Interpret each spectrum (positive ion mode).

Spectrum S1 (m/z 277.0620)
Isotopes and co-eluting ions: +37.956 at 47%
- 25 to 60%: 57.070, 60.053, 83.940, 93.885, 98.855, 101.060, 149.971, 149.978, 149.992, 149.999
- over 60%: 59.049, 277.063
[M+K]+ of C8H18N2O4S; best candidate, uncertain: 4-(2-Hydroxyethyl)-1-piperazineethanesulfonic acid, O=S(=O)(O)CCN1CCN(CCO)CC1. This ion alone may not settle the call. Eluted at 4.4 min. Energy setting: 35.
Peak formulas, by exact mass: m/z 277.063 C8H18KN2O4S+ (precursor); m/z 149.978 C5H5KNS+; m/z 101.060 C5H9O2+; m/z 59.049 C3H7O+; m/z 57.070 C4H9+

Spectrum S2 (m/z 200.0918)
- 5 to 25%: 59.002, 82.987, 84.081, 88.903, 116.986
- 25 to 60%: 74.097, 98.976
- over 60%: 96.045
Ion formula probably C9H14NO4+. The spectrum may be mixed. Eluted at 5.9 min. Energy setting: 35.

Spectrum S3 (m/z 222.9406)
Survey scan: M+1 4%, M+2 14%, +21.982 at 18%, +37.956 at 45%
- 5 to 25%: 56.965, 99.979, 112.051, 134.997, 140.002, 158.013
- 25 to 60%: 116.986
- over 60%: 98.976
Likely inorganic or metal-containing ion. Eluted at 5.2 min. Energy setting: 35.

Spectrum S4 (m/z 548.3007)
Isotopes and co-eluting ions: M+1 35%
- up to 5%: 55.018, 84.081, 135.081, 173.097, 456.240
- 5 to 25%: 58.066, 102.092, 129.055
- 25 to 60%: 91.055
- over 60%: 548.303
Ranked ion formulas (unconfirmed): C33H42NO6+ 0.82; C25H46N3O8S+ 0.11. Assuming C33H42NO6+: peaks explained: 456.240 C26H34NO6+, 173.097 C12H13O+, 135.081 C9H11O+, 129.055 C6H9O3+, 102.092 C5H12NO+, 91.055 C7H7+, 84.081 C5H10N+, 58.066 C3H8N+, 55.018 C3H3O+. Eluted at 3.1 min. Energy setting: 35.

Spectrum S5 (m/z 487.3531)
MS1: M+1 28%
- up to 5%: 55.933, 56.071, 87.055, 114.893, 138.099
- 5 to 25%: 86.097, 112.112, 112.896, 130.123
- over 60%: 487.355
Ion formula probably C29H47N2O4+. Eluted at 5.5 min. Energy setting: 35.
Peak formulas, by exact mass: m/z 487.355 C29H47N2O4+ (precursor); m/z 130.123 C7H16NO+; m/z 112.112 C7H14N+; m/z 87.055 C3H7N2O+; m/z 86.097 C5H12N+
Chance of each structure for C29H46N2O4 [M+H]+: CC(C)CNCC(O)COc1ccc(C(C)(C)c2ccc(OCC(O)CNCC(C)C)cc2)cc1 (0.42); other (0.58)

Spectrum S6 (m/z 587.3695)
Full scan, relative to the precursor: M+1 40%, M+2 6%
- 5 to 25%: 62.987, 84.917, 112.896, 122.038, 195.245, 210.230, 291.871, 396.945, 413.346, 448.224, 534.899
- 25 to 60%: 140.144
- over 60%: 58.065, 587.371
No confident match or formula. Eluted at 4.7 min. Energy setting: 35.

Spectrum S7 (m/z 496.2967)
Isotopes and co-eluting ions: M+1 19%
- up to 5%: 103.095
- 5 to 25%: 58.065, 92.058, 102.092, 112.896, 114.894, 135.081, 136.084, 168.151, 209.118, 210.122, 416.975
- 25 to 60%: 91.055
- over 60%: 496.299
Ion formula probably C30H40NO5+. What was isolated is the M+2 isotope of that ion. Eluted at 3.2 min. Energy setting: 35.

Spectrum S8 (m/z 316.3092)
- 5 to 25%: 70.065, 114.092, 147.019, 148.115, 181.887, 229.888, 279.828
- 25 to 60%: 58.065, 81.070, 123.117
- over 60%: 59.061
Not annotated. The spectrum may be mixed. Eluted at 3.0 min. Energy setting: 35.

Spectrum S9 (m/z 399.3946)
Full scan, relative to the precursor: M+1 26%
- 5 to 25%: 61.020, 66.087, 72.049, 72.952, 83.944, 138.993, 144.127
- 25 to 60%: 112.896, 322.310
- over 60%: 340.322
Ion formula probably C24H51N2O2+. Eluted at 3.2 min. Energy setting: 35.

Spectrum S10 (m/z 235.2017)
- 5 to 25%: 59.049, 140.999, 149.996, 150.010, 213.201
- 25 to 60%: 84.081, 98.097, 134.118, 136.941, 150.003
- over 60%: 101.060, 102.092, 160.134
Likely formula C11H26N2O3 ([M+H]+, ion C11H27N2O3+). The spectrum may be mixed. Eluted at 5.3 min. Energy setting: 35.
Peak formulas, by exact mass: m/z 160.134 C8H18NO2+ (loss of C3H9NO); m/z 134.118 C6H16NO2+; m/z 102.092 C5H12NO+; m/z 101.060 C5H9O2+; m/z 98.097 C6H12N+; m/z 84.081 C5H10N+; m/z 59.049 C3H7O+
Chance of each structure for C11H26N2O3 [M+H]+: 1-[2-[bis(2-hydroxypropyl)amino]ethylamino]propan-2-ol, CC(O)CNCCN(CC(C)O)CC(C)O (0.37); other (0.63)

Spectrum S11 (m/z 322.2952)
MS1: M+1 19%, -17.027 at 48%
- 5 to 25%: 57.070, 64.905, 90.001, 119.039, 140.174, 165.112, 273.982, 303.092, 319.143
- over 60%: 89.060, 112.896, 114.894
Ion formula probably C17H40NO4+. Much of the strong signal is not assigned to this ion. Eluted at 4.4 min. Energy setting: 35.

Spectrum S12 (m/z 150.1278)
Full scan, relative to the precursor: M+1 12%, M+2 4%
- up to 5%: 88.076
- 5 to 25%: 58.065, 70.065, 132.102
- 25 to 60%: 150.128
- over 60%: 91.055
[M]+ of C10H16N; best candidate, uncertain: Benzyltrimethylammonium, C[N+](C)(C)Cc1ccccc1. Likely class: Benzene and substituted derivatives. Eluted at 4.0 min. Energy setting: 35.
Peak formulas, by exact mass: m/z 150.128 C10H16N+ (precursor); m/z 91.055 C7H7+ (loss of C3H9N); m/z 70.065 C4H8N+ (loss of C6H8); m/z 58.065 C3H8N+ (loss of C7H8)
Chance of each structure for C10H16N [M]+: Benzyltrimethylammonium, C[N+](C)(C)Cc1ccccc1 (0.62); other (0.38)

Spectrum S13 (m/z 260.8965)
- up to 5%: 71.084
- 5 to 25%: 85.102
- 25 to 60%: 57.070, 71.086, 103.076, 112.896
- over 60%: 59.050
No confident match or formula. The spectrum may be mixed. Eluted at 5.1 min. Energy setting: 35.

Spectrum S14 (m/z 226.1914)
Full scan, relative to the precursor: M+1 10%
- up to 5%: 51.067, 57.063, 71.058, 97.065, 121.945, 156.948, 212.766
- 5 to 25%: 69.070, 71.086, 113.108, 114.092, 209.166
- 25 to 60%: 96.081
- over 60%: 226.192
Likely formula C12H23N3O ([M+H]+, ion C12H24N3O+). Eluted at 5.2 min. Energy setting: 35.
Peak formulas, by exact mass: m/z 226.192 C12H24N3O+ (precursor); m/z 209.166 C12H21N2O+ (loss of NH3); m/z 114.092 C6H12NO+; m/z 113.108 C6H13N2+; m/z 97.065 C6H9O+; m/z 96.081 C6H10N+; m/z 71.086 C5H11+; m/z 69.070 C5H9+

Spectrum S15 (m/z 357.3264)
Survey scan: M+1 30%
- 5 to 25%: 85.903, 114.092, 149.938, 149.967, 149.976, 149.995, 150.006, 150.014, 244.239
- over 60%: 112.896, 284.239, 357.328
Ion formula probably C24H41N2+. Much of the strong signal is not assigned to this ion. Eluted at 3.1 min. Energy setting: 35.

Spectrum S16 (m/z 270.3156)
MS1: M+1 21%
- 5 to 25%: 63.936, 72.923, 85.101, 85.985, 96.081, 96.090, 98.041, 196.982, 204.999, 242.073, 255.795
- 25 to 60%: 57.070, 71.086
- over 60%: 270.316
Composition C18H40N+; not identified further. Eluted at 3.1 min. Energy setting: 35.

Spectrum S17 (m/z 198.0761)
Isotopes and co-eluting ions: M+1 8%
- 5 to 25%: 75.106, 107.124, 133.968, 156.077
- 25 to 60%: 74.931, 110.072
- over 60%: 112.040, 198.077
Not annotated. Eluted at 5.5 min. Energy setting: 35.

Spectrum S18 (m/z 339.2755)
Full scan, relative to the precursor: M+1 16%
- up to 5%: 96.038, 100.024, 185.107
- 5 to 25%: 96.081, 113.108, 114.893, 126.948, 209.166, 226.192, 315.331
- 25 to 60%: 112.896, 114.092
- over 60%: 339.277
Not annotated. Eluted at 5.3 min. Energy setting: 35.

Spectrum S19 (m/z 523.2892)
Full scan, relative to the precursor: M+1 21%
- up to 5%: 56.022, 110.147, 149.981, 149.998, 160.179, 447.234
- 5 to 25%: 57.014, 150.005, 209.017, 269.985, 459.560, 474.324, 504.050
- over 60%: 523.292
Composition C24H44KN4O6+; not identified further. This ion alone may not settle the call. Eluted at 3.4 min. Energy setting: 35.

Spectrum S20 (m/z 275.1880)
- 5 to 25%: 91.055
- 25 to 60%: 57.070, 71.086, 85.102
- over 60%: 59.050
Unknown. The spectrum may be mixed. Eluted at 5.5 min. Energy setting: 35.

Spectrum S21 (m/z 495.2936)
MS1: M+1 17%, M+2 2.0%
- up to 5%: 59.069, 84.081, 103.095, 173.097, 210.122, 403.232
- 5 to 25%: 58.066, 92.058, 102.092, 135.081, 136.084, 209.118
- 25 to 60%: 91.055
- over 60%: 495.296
Ion formula probably C30H40NO5+. What was isolated is the M+1 isotope of that ion. Eluted at 3.2 min. Energy setting: 35.

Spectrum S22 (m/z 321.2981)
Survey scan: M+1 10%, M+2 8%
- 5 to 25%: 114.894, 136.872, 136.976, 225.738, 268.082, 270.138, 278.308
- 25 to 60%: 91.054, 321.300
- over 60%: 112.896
Ion formula probably C21H38NO+. What was isolated is the M+1 isotope of that ion. Eluted at 3.2 min. Energy setting: 35.

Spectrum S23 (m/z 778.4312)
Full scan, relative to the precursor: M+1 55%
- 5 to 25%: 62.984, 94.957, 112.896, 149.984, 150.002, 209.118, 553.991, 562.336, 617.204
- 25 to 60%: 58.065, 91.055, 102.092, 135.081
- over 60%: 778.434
No confident match or formula. Eluted at 3.2 min. Energy setting: 35.

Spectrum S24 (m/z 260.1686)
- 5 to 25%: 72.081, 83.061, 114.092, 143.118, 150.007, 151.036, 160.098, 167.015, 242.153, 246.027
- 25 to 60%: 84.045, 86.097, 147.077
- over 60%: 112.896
Ion formula probably C12H23N2O4+. What was isolated is the M+1 isotope of that ion. The spectrum may be mixed. Eluted at 3.1 min. Energy setting: 35.

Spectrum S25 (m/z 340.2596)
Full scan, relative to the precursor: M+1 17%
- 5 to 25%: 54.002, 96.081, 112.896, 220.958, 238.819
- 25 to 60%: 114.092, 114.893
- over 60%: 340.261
Unassigned. Eluted at 5.7 min. Energy setting: 35.

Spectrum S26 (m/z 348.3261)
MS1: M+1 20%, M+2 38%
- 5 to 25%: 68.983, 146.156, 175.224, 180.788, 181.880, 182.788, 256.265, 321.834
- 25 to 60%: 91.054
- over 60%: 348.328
Ion formula probably C23H42NO+. Eluted at 3.1 min. Energy setting: 35.

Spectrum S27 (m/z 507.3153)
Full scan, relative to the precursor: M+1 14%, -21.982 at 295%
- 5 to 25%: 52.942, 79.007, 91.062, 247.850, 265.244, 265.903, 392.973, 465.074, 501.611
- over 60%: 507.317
Composition C24H44N4NaO6+; not identified further. This ion alone may not settle the call. Eluted at 3.5 min. Energy setting: 35.

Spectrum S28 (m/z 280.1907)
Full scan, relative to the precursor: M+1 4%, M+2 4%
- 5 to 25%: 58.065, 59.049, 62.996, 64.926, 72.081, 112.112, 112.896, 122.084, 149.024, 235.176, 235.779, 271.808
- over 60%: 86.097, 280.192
Ion formula probably C16H26NO3+. Eluted at 5.3 min. Energy setting: 35.
Peak formulas, by exact mass: m/z 280.192 C16H26NO3+ (precursor); m/z 149.024 C8H5O3+; m/z 112.112 C7H14N+; m/z 86.097 C5H12N+; m/z 72.081 C4H10N+; m/z 59.049 C3H7O+; m/z 58.065 C3H8N+
Chance of each structure for C16H25NO3 [M+H]+: CC(C)NCCOc1cccc(OCC(=O)C(C)C)c1 (0.14); 3-(propan-2-ylamino)-1-(2-prop-2-enoxyphenoxy)butan-2-ol, C=CCOc1ccccc1OCC(O)C(C)NC(C)C (0.05); other (0.81)

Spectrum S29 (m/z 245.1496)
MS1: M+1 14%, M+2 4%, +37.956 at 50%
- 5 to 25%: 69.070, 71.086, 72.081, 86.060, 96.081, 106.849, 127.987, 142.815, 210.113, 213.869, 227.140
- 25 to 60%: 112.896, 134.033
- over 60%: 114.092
Ion formula probably C11H21N2O4+. Likely class: Carboxylic acids and derivatives. Eluted at 3.1 min. Energy setting: 35.
Peak formulas, by exact mass: m/z 227.140 C11H19N2O3+ (loss of H2O); m/z 210.113 C11H16NO3+ (loss of H2O + NH3); m/z 114.092 C6H12NO+; m/z 96.081 C6H10N+; m/z 86.060 C4H8NO+; m/z 72.081 C4H10N+; m/z 71.086 C5H11+; m/z 69.070 C5H9+

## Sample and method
Organism or sample type: Vibrio cholerae
MS platform: Thermo Fusion Orbitrap
Material: bacterial cells
Method: hilic pos
Strain: N16961 background
Run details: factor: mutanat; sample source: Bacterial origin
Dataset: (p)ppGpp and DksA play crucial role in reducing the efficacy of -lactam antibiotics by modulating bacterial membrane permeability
